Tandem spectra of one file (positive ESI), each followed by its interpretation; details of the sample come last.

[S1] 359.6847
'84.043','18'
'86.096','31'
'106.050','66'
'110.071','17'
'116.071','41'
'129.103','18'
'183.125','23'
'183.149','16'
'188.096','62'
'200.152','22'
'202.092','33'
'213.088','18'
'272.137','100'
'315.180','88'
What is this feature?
Fragments with one fitting formula: 129.103 C6H13N2O+, 116.071 C5H10NO2+, 86.096 C5H12N+. It comes off at 0.9 min.

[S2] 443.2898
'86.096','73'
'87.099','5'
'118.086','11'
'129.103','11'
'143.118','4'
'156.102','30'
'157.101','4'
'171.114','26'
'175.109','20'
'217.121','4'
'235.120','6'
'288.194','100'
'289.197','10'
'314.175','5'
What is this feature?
Ranked ion formulas (unconfirmed): C26H39N2O4+ (score 0.31, explains 82%). Fragments with one fitting formula: 118.086 C5H12NO2+, 86.096 C5H12N+. It comes off at 0.9 min.

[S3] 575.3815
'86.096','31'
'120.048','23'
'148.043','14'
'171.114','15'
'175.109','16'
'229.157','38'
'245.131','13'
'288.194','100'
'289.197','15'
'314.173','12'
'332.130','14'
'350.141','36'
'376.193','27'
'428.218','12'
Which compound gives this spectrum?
The ion at 288.194 would be the monomer if this is a proton-bound dimer. Fragments with one fitting formula: 86.096 C5H12N+. It comes off at 1.0 min.

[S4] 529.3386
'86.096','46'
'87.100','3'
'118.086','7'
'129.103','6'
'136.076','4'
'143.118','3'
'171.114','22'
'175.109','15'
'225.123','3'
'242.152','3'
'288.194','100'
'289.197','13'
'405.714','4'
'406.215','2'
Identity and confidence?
Fragments with one fitting formula: 118.086 C5H12NO2+, 86.096 C5H12N+. It comes off at 1.0 min.

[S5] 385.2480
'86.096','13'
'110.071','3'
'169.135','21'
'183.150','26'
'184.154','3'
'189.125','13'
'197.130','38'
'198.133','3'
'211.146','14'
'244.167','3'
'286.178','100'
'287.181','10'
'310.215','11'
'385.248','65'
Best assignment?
Ranked ion formulas (unconfirmed): C23H33N2O3+ (score 0.33, explains 88%). Precursor loses C2H5NO2 to 310.215. Fragments with one fitting formula: 169.135 C9H17N2O+, 86.096 C5H12N+. It comes off at 1.0 min.

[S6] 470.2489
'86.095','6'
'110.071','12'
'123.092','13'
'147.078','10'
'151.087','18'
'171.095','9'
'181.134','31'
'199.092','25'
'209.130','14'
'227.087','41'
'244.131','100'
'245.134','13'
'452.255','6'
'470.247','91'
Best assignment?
Fragments with one fitting formula: 123.092 C7H11N2+, 86.095 C5H12N+. It comes off at 1.1 min.

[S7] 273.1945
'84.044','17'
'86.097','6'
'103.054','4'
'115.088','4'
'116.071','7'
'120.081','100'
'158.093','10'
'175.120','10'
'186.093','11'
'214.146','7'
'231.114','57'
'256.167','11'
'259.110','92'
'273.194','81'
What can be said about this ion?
Precursor loses NH3 to 256.167. Fragments with one fitting formula: 120.081 C8H10N+, 116.071 C5H10NO2+, 86.097 C5H12N+. It comes off at 1.1 min.

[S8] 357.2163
'84.044','52' C4H6NO+
'84.080','34' C5H10N+
'86.096','100' C5H12N+
'102.055','27' C4H8NO2+
'115.087','21' C5H11N2O+
'129.103','87' C6H13N2O+
'130.050','27' C5H8NO3+
'148.061','86' C5H10NO4+
'213.149','25' C12H21O3+
'226.121','83'
'227.146','18'
'261.147','22'
'339.205','37'
'342.252','18'
What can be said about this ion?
Ion formula probably C16H29N4O5+. It comes off at 1.1 min.

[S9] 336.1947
'84.080','10' C5H10N+
'86.096','78' C5H12N+
'87.099','4'
'116.071','19' C5H10NO2+
'120.081','100' C8H10N+
'121.083','7'
'129.102','4'
'136.076','9' C8H10NO+
'223.110','65'
'224.112','6'
'233.167','57'
'234.170','9'
'261.163','19'
'299.212','8'
What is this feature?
Tentatively Leu-Phe-Gly, CC(C)CC(N)C(=O)NC(Cc1ccccc1)C(=O)NCC(=O)O or a related isomer (C17H25N3O4, [M+H]+). Likely class: Polypeptides. It comes off at 1.1 min.
Candidates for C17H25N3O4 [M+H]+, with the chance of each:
Leu-Phe-Gly, CC(C)CC(N)C(=O)NC(Cc1ccccc1)C(=O)NCC(=O)O, p=0.38
Ile-Phe-Gly, CCC(C)C(N)C(=O)NC(Cc1ccccc1)C(=O)NCC(=O)O, p=0.07
other, p=0.55

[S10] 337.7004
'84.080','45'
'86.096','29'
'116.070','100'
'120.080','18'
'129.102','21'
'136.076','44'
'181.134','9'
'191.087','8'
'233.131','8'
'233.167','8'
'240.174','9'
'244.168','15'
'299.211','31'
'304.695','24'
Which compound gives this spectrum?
Fragments with one fitting formula: 116.070 C5H10NO2+, 86.096 C5H12N+, 84.080 C5H10N+. It comes off at 1.2 min.

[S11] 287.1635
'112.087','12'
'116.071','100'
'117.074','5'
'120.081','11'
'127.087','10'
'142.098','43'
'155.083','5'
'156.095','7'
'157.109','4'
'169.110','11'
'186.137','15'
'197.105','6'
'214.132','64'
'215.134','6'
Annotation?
Fragments with one fitting formula: 120.081 C8H10N+. It comes off at 1.2 min.

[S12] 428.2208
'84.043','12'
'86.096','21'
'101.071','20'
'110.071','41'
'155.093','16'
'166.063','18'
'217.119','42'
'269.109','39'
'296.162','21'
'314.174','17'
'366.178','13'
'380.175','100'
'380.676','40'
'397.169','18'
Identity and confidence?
Fragments with one fitting formula: 101.071 C4H9N2O+, 86.096 C5H12N+. It comes off at 1.2 min.

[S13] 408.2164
'86.096','52' C5H12N+
'110.072','7' C5H8N3+
'120.081','87' C8H10N+
'121.083','7'
'130.050','5' C5H8NO3+
'136.075','6' C8H10NO+
'147.077','16' C5H11N2O3+
'148.061','10' C5H10NO4+
'233.166','100' C14H21N2O+
'234.169','17'
'261.160','42' C15H21N2O2+
'262.163','5'
'294.150','8' C19H20NO2+
'295.133','11' C19H19O3+
Best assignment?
C20H30N3O6+; most likely C20H29N3O6 as [M+H]+. No structure assigned. Likely class: Polypeptides. It comes off at 1.3 min.
Candidates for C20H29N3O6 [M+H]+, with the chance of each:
Leu-Phe-Glu, CC(C)CC(N)C(=O)NC(Cc1ccccc1)C(=O)NC(CCC(=O)O)C(=O)O, p=0.28
Ile-Phe-Glu, CCC(C)C(N)C(=O)NC(Cc1ccccc1)C(=O)NC(CCC(=O)O)C(=O)O, p=0.17
other, p=0.55

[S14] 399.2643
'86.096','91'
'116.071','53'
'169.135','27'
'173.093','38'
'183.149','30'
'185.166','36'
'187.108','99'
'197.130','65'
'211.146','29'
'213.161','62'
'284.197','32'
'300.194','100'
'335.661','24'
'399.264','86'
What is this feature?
Ranked ion formulas (unconfirmed): C24H35N2O3+ (score 0.28, explains 90%). Fragments with one fitting formula: 169.135 C9H17N2O+, 116.071 C5H10NO2+, 86.096 C5H12N+. It comes off at 1.3 min.

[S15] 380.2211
'86.096','4'
'91.054','5' C7H7+
'118.086','3'
'119.049','7' C8H7O+
'120.082','3'
'136.076','100' C8H10NO+
'137.079','8'
'197.130','7' C15H17+
'217.157','13'
'235.146','98'
'236.149','11'
'263.142','37'
'264.144','4'
'380.224','3'
Identity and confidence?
Tentatively Tyr-Val-Val, CC(C)C(NC(=O)C(NC(=O)C(N)Cc1ccc(O)cc1)C(C)C)C(=O)O or a related isomer (C19H29N3O5, [M+H]+). It comes off at 1.3 min.
Candidates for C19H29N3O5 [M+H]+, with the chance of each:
Tyr-Val-Val, CC(C)C(NC(=O)C(NC(=O)C(N)Cc1ccc(O)cc1)C(C)C)C(=O)O, p=0.24
other, p=0.76

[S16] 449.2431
'86.096','14' C5H12N+
'136.075','8' C8H10NO+
'143.120','7'
'173.129','7' C8H17N2O2+
'197.130','7' C15H17+
'215.139','8' C10H19N2O3+
'244.131','8'
'279.136','100'
'280.140','13'
'316.190','14' C19H26NO3+
'342.186','7'
'348.708','7'
'352.727','9'
'447.232','16'
Best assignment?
Ion formula probably C22H33N4O6+. Another ion of the same compound would help confirm this. It comes off at 1.3 min.

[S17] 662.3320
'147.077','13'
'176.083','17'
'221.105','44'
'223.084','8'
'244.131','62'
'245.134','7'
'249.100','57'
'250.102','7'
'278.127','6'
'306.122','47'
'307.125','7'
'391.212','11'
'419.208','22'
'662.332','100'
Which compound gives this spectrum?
Ranked ion formulas (unconfirmed): C38H48NO9+ (score 0.52, explains 95%); C33H48N3O11+ (score 0.11, explains 100%). Top candidate: [M+H]+ of C38H47NO9. Under C38H48NO9+: peaks explained: 391.212 C22H31O6+, 244.131 C15H18NO2+. It comes off at 1.4 min.

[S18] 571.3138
'86.096','5' C5H12N+
'120.081','11' C8H10N+
'213.089','5'
'215.140','19' C10H19N2O3+
'217.134','8' C13H17N2O+
'230.115','100'
'231.118','10'
'243.136','11'
'245.131','12' C19H17+
'329.185','7'
'331.164','12' C18H23N2O4+
'342.202','5'
'428.217','11'
'571.314','5' C25H43N6O9+ (precursor)
What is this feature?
Tentatively CCC(C)C(NC(=O)C(N)CCC(=O)O)C(=O)NC(C(=O)N1CCCC1C(=O)NC(CC(N)=O)C(=O)O)C(C)C or a related isomer (C25H42N6O9, [M+H]+). It comes off at 1.4 min.

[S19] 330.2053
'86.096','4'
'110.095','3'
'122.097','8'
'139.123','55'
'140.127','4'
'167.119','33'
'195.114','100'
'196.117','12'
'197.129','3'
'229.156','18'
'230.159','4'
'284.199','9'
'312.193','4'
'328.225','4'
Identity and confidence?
Fragments with one fitting formula: 139.123 C8H15N2+, 122.097 C8H12N+. It comes off at 1.5 min.

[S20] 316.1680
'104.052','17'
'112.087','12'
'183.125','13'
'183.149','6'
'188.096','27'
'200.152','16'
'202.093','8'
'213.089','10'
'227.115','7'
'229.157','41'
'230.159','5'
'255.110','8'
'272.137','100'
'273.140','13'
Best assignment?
Ranked ion formulas (unconfirmed): C17H22N3O3+ (score 0.13, explains 81%). It comes off at 1.5 min.

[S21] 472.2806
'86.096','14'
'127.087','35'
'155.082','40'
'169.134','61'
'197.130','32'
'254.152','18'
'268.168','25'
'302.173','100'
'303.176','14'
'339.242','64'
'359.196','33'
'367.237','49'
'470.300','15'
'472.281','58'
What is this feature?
Ranked ion formulas (unconfirmed): C26H38N3O5+ (score 0.28, explains 96%). Fragments with one fitting formula: 86.096 C5H12N+. It comes off at 1.5 min.

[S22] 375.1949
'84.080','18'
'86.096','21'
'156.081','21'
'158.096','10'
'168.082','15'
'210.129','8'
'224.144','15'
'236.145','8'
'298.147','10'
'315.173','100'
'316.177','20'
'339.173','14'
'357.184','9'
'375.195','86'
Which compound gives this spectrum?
Ranked ion formulas (unconfirmed): C17H31N2O5S+ (score 0.72, explains 94%). Top candidate: [M+H]+ of C17H30N2O5S. Under C17H31N2O5S+: fragment formulas: 357.184 C17H29N2O4S+, 339.173 C17H27N2O3S+, 315.173 C15H27N2O3S+, 298.147 C15H24NO3S+, 236.145 C14H22NS+, 168.082 C12H10N+, 158.096 C11H12N+, 156.081 C11H10N+, 86.096 C5H12N+, 84.080 C5H10N+. Precursor loses 2 H2O to 339.173, C2H4O2 to 315.173. It comes off at 1.6 min.

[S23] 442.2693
'86.096','23' C5H12N+
'127.087','24' C6H11N2O+
'129.102','22' C6H13N2O+
'155.082','26' C7H11N2O2+
'169.134','35' C9H17N2O+
'197.130','17' C10H17N2O2+
'211.145','15' C11H19N2O2+
'268.167','18'
'272.162','100'
'329.185','36' C19H25N2O3+
'330.204','18' C15H28N3O5+
'339.242','35'
'367.237','23' C18H31N4O4+
'442.270','42'
What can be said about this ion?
Tentatively CCC(C)C(N)C(=O)N1CCCC1C(=O)NCC(=O)NC(C(=O)NCC(=O)O)C(C)C or a related isomer (C20H35N5O6, [M+H]+). Likely class: Polypeptides. It comes off at 1.7 min.

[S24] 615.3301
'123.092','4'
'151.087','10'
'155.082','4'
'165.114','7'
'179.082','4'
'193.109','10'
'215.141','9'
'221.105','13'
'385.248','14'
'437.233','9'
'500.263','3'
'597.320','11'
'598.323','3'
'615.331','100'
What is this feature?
Ranked ion formulas (unconfirmed): C33H47N2O9+ (score 0.12, explains 100%). Precursor loses H2O to 597.320. Fragments with one fitting formula: 123.092 C7H11N2+. It comes off at 1.7 min.

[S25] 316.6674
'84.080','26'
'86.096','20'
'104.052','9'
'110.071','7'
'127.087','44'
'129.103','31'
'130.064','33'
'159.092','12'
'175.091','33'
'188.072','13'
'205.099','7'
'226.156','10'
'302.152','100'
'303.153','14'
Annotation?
Fragments with one fitting formula: 86.096 C5H12N+, 84.080 C5H10N+. It comes off at 1.7 min.

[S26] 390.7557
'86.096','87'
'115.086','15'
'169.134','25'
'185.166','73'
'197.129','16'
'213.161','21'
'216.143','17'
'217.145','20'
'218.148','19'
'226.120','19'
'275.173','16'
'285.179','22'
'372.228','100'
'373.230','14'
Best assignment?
Fragments with one fitting formula: 115.086 C5H11N2O+, 86.096 C5H12N+. It comes off at 1.7 min.

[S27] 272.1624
'84.081','2'
'127.087','86' C6H11N2O+
'128.073','3'
'128.089','6'
'155.082','100' C7H11N2O2+
'156.083','8'
'215.141','64' C10H19N2O3+
'216.143','9'
'218.095','3'
'226.158','8'
'245.111','7'
'254.156','3'
'255.127','6'
'272.164','34'
What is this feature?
Tentatively Gly-Pro-Val, CC(C)C(NC(=O)C1CCCN1C(=O)CN)C(=O)O or a related isomer (C12H21N3O4, [M+H]+). It comes off at 1.8 min.
Candidates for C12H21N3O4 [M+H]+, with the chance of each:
Gly-Pro-Val, CC(C)C(NC(=O)C1CCCN1C(=O)CN)C(=O)O, p=0.59
other, p=0.41

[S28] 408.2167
'86.096','36' C5H12N+
'110.071','6' C5H8N3+
'120.081','100' C8H10N+
'121.085','5'
'129.104','6'
'148.061','11' C5H10NO4+
'195.114','6' C10H15N2O2+
'233.167','71'
'234.172','7'
'261.163','30'
'262.163','5'
'295.131','43'
'296.135','8'
'308.158','6' C15H22N3O4+
Annotation?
C20H30N3O6+; most likely C20H29N3O6 as [M+H]+. No structure assigned. Likely class: Polypeptides. It comes off at 1.8 min.
Candidates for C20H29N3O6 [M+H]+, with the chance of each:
Leu-Phe-Glu, CC(C)CC(N)C(=O)NC(Cc1ccccc1)C(=O)NC(CCC(=O)O)C(=O)O, p=0.28
Ile-Phe-Glu, CCC(C)C(N)C(=O)NC(Cc1ccccc1)C(=O)NC(CCC(=O)O)C(=O)O, p=0.17
other, p=0.55

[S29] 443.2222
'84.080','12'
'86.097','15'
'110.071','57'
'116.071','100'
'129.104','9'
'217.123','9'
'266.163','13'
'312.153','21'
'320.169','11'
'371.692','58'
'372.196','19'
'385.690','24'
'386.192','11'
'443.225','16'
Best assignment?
Fragments with one fitting formula: 129.104 C6H13N2O+, 116.071 C5H10NO2+, 86.097 C5H12N+, 84.080 C5H10N+. It comes off at 1.8 min.

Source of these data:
Species named by the depositors: Escherichia coli
Acquired on: maXis 4G
Preparation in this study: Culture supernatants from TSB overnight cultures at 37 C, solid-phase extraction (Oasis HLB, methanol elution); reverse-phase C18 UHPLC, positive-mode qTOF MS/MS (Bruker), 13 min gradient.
Extract: solid-phase extraction, methanol eluate
Medium: tryptic soy broth
Material: culture supernatant
Dataset: AMG Bloom Attack
Keywords: bacteria, cultures, bloom
MassIVE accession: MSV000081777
